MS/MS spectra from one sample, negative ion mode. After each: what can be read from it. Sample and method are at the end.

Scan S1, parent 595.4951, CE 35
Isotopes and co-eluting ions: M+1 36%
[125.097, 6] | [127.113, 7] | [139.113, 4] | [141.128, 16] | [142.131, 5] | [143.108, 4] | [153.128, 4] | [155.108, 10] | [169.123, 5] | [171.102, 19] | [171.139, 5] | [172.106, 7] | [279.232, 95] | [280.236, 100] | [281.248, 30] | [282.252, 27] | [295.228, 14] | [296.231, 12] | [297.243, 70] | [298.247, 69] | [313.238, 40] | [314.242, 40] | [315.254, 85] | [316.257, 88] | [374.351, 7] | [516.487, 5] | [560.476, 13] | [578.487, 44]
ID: Tentative composition C36H67O6-. tR 1.3 min.

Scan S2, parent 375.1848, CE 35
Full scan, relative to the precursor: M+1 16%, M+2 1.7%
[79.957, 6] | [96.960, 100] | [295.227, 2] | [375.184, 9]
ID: Tentative composition C18H31O6S-. tR 1.3 min.

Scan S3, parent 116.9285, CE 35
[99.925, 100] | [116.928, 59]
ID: Likely inorganic or metal-containing ion. A better scan would help confirm this. tR 1.3 min.

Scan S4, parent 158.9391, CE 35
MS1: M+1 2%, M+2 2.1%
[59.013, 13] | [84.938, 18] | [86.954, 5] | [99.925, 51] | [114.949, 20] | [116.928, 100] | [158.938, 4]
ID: Likely inorganic or metal-containing ion. tR 1.3 min.

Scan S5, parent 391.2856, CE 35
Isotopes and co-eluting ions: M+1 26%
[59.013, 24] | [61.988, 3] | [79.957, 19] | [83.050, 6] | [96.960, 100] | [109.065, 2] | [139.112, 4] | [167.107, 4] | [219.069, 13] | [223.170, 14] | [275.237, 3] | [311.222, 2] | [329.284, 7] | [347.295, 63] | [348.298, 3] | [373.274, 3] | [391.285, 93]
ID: Neutral losses: CO2 to 347.295. C24H39O4-; most likely C24H40O4 as [M-H]-. No structure assigned. tR 1.4 min.

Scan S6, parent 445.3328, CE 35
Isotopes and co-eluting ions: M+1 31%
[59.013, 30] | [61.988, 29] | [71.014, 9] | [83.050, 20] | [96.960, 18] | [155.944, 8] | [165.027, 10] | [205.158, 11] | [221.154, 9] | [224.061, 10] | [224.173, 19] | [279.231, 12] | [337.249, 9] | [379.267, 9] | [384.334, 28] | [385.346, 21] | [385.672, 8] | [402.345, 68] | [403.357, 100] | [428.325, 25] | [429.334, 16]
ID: Tentative composition C28H45O4-. This ion alone may not settle the call. Some main peaks are unassigned, so the spectrum may be mixed. tR 1.4 min.

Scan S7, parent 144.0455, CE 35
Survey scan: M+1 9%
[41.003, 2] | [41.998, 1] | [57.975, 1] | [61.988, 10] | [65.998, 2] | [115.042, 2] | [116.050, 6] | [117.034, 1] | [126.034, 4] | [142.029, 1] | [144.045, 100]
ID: Neutral losses: H2O to 126.034, HCN to 117.034, CO to 116.050, C6H6 to 65.998. Ion formula C9H6NO-; adduct and structure open. tR 1.4 min.

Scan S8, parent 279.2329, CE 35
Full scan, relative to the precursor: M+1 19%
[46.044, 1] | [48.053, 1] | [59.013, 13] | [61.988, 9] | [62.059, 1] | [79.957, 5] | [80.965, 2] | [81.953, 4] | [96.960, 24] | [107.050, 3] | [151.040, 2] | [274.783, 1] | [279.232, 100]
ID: Ion formula C18H31O2-; adduct and structure open. tR 1.4 min.

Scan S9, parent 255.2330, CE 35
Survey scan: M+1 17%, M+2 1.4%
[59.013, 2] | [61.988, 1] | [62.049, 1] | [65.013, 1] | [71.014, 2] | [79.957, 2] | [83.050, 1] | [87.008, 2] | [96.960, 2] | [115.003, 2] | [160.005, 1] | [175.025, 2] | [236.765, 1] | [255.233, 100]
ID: Ion formula C16H31O2-; adduct and structure open. tR 1.4 min.

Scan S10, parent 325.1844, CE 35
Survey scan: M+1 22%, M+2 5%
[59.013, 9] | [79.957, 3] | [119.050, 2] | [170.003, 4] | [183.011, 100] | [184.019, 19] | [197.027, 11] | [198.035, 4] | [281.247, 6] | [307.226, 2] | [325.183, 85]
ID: Fragment formulas: 197.027 C9H9O3S-, 183.011 C8H7O3S-, 59.013 C2H3O2-. Tentatively 4-dodecan-6-ylbenzenesulfonic acid, CCCCCCC(CCCCC)c1ccc(S(=O)(=O)O)cc1 or a related isomer (C18H30O3S, [M-H]-). tR 1.4 min.
Possible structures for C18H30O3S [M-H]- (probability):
4-dodecan-3-ylbenzenesulfonic acid, CCCCCCCCCC(CC)c1ccc(S(=O)(=O)O)cc1 30%
4-dodecan-2-ylbenzenesulfonic acid, CCCCCCCCCCC(C)c1ccc(S(=O)(=O)O)cc1 9%
4-dodecan-6-ylbenzenesulfonic acid, CCCCCCC(CCCCC)c1ccc(S(=O)(=O)O)cc1 3%
4-(4,6,8-trimethylnonan-3-yl)benzenesulfonic acid, CCC(c1ccc(S(=O)(=O)O)cc1)C(C)CC(C)CC(C)C 3%
other 55%

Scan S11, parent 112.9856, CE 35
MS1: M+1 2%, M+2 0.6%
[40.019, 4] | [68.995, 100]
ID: Neutral losses: CO2 to 68.995. Tentatively Trifluoroacetic acid, O=C(O)C(F)(F)F or a related isomer (C2HF3O2, [M-H]-). tR 1.4 min.
Possible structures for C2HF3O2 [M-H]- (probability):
Trifluoroacetic acid, O=C(O)C(F)(F)F 49%
other 51%

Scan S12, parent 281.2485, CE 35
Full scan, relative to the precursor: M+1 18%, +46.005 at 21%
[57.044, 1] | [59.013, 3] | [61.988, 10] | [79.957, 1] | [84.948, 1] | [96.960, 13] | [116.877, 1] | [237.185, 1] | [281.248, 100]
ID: Tentative composition C18H33O2-. tR 1.4 min.

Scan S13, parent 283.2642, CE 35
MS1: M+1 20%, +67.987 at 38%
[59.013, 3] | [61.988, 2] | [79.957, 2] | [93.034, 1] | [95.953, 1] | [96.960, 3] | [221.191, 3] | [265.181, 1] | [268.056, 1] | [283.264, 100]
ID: Ion formula C18H35O2-; adduct and structure open. tR 1.4 min.

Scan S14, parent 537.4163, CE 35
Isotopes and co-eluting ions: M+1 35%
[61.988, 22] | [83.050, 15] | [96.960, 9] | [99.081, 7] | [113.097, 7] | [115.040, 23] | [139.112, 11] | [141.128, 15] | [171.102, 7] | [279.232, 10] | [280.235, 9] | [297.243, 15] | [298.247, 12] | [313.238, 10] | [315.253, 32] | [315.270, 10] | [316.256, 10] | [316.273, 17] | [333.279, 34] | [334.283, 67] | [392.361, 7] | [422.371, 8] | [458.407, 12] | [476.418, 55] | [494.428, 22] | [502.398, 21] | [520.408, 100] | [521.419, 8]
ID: Ion formula C32H57O6-; adduct and structure open. A better scan would help confirm this. Some main peaks are unassigned, so the spectrum may be mixed. tR 1.4 min.

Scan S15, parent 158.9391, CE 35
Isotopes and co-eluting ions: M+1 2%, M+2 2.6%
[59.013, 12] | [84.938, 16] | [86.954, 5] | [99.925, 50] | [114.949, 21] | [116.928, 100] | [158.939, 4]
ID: Likely inorganic or metal-containing ion. tR 1.4 min.

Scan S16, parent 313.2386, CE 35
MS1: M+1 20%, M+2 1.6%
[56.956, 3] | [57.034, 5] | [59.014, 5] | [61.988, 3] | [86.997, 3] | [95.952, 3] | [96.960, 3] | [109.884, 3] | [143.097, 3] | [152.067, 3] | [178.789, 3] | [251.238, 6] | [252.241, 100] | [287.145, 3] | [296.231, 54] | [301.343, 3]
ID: Tentative composition C18H33O4-. Some main peaks are unassigned, so the spectrum may be mixed. tR 1.4 min.

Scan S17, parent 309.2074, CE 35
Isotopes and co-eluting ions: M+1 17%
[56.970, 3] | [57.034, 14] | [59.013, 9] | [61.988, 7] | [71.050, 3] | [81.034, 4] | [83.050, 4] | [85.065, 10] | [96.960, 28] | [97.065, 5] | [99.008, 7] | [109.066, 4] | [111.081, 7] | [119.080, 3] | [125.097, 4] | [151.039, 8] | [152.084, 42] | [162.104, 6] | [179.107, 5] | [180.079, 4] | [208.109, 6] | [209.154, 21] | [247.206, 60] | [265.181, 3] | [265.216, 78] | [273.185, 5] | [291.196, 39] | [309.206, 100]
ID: Neutral losses: H2O to 291.196, CO2 to 265.216. Tentatively the lipid FA 18:3;O2 (C18H30O4, [M-H]-). tR 1.4 min.

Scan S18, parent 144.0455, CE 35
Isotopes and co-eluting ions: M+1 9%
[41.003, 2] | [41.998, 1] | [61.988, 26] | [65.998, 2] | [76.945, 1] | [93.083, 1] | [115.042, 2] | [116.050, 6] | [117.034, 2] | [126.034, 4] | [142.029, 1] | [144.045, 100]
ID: Neutral losses: H2O to 126.034, CO to 116.050. Ion formula C9H6NO-; adduct and structure open. tR 1.4 min.

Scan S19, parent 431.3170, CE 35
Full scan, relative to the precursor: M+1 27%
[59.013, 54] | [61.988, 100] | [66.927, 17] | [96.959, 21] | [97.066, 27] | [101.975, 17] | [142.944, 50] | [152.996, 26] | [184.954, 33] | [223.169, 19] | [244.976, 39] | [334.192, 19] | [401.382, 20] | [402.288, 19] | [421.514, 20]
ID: Tentative composition C27H43O4-. A better scan would help confirm this. Some main peaks are unassigned, so the spectrum may be mixed. tR 1.4 min.

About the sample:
Species: Homo sapiens
MS platform: Thermo Orbitrap Fusion Lumos Tribrid
Time: day 28 after CAR T infusion
Method: HILIC negative
Material: bone marrow serum
Clinical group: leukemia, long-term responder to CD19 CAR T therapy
Treatment: CD19 CAR T cell therapy
Sample metadata: sample source: Bone marrow serum
Project: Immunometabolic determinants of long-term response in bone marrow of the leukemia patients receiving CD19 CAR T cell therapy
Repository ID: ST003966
